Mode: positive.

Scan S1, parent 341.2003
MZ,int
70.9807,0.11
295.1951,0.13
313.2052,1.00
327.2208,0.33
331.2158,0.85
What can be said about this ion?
Losses from the precursor: CO to 313.2052, CH2O2 to 295.1951. tR 32.3 min.

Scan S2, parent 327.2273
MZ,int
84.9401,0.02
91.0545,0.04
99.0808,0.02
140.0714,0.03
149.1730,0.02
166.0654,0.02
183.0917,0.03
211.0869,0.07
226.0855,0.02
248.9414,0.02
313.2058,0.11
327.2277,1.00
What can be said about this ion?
Unassigned. tR 32.4 min.

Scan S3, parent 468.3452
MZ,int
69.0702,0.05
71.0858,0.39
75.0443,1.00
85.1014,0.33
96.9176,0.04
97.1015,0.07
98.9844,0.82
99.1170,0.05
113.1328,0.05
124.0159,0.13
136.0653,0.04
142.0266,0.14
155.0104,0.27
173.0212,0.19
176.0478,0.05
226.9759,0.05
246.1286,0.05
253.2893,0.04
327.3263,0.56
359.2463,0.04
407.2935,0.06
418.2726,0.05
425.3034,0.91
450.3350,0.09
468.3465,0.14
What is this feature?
A weak lead: LPE O-18:0, C23H50NO6P, [M+H]+. tR 32.4 min.
Peak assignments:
  m/z 69.0702 C5H9+
  m/z 71.0858 C5H11+
  m/z 75.0443 C3H7O2+
  m/z 85.1014 C6H13+
  m/z 97.1015 C7H13+
  m/z 98.9844 H4O4P+
  m/z 99.1170 C7H15+
  m/z 113.1328 C8H17+
  m/z 124.0159 C2H7NO3P+
  m/z 142.0266 C2H9NO4P+
  m/z 155.0104 C3H8O5P+
  m/z 173.0212 C3H10O6P+
  m/z 176.0478 C6H11NO3P+
  m/z 253.2893 C18H37+
  m/z 327.3263 C21H43O2+
  m/z 407.2935 C21H44O5P+ (loss of C2H7NO)
  m/z 425.3034 C21H46O6P+ (loss of C2H5N)
  m/z 450.3350 C23H49NO5P+ (loss of H2O)
  m/z 468.3465 C23H51NO6P+ (precursor)

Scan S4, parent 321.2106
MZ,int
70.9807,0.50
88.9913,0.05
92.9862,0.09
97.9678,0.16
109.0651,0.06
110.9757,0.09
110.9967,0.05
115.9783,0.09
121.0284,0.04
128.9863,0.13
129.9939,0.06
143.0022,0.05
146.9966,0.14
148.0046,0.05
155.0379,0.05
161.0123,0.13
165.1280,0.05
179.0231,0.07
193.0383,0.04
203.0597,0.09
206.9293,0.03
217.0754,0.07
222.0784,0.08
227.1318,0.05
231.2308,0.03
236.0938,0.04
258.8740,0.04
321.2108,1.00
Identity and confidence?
Likely calcium adduct ion: CaC18H33O2+. tR 32.4 min.

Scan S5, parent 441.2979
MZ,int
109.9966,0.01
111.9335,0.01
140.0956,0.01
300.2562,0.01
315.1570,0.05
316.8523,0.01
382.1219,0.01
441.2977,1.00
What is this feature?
Ion C26H42NaO4+, likely [M+Na]+ of C26H42O4; structure open. tR 32.9 min.

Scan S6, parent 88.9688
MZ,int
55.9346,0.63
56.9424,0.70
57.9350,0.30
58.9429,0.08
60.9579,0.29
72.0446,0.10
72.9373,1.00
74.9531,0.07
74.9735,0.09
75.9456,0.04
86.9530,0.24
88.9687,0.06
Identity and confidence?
Reads as inorganic or metal-containing ion. tR 33.7 min.

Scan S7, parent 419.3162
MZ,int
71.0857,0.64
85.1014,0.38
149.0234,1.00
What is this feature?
Likely Diisononyl phthalate, CC(C)CCCCCCOC(=O)c1ccccc1C(=O)OCCCCCCC(C)C or a close isomer (C26H42O4, [M+H]+). Class: Benzene and substituted derivatives. tR 33.7 min.
Peak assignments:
  m/z 71.0857 C5H11+
  m/z 85.1014 C6H13+
  m/z 149.0234 C8H5O3+
Possible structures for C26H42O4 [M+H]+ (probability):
  Diisononyl phthalate, CC(C)CCCCCCOC(=O)c1ccccc1C(=O)OCCCCCCC(C)C: 0.32
  Bis(3,5,5-trimethylhexyl) phthalate, CC(CCOC(=O)c1ccccc1C(=O)OCCC(C)CC(C)(C)C)CC(C)(C)C: 0.09
  bis(2,4-dimethylheptyl) benzene-1,2-dicarboxylate, CCCC(C)CC(C)COC(=O)c1ccccc1C(=O)OCC(C)CC(C)CCC: 0.05
  Dinonyl phthalate, CCCCCCCCCOC(=O)c1ccccc1C(=O)OCCCCCCCCC: 0.04
  something else: 0.50

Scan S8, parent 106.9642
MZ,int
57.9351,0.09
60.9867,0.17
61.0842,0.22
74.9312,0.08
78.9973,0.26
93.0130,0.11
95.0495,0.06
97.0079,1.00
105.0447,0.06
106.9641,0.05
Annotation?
Not annotated. tR 34.2 min.

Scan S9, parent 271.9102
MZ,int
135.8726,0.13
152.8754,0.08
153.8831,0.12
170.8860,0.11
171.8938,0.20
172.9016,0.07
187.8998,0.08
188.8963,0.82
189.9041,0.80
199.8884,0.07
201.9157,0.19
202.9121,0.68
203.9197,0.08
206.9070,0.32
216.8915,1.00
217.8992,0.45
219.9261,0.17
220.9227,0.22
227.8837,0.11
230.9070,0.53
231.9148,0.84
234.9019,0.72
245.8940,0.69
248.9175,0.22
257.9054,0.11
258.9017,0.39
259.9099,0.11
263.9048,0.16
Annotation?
Reads as inorganic or metal-containing ion. tR 34.3 min.

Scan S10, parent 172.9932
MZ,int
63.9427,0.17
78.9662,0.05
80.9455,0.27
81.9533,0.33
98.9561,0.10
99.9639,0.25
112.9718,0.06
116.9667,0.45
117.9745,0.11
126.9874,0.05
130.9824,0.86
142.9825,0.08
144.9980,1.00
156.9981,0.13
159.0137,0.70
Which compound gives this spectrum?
Reads as inorganic or metal-containing ion. tR 34.4 min.

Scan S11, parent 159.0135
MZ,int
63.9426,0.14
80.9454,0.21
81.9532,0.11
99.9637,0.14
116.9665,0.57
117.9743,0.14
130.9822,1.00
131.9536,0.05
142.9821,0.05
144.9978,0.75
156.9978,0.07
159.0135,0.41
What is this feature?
Reads as inorganic or metal-containing ion. tR 34.5 min.

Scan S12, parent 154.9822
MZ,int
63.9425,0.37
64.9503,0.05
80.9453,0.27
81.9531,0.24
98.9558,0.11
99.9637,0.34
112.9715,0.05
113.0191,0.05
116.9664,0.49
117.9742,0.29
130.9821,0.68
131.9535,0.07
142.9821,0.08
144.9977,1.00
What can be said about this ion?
Reads as inorganic or metal-containing ion. tR 34.6 min.

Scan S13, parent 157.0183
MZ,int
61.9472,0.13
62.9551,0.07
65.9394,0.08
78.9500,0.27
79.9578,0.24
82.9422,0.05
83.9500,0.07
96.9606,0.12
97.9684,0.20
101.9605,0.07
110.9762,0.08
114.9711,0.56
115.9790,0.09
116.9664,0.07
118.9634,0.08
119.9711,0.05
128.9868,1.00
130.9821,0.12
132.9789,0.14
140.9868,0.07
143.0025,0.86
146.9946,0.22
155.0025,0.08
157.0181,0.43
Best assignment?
Reads as inorganic or metal-containing ion. tR 34.7 min.

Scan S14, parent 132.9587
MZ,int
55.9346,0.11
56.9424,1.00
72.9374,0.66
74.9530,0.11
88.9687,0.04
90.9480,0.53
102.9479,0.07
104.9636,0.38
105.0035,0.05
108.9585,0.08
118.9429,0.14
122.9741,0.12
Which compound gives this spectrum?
Reads as inorganic or metal-containing ion. tR 35.1 min.

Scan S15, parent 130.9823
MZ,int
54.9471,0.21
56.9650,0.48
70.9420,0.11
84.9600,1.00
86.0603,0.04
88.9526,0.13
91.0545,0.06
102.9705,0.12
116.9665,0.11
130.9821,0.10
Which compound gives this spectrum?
Reads as inorganic or metal-containing ion. tR 35.5 min.

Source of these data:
Species: Mus musculus
Acquired on: Orbitrap ID-X
Preparation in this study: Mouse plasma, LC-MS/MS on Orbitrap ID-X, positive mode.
Treatment: Bothrops atrox venom
Time: 1 h
Material: plasma
Method: positive mode, Orbitrap ID-X
Data set: Snake Metabolomics bothrops Daboia
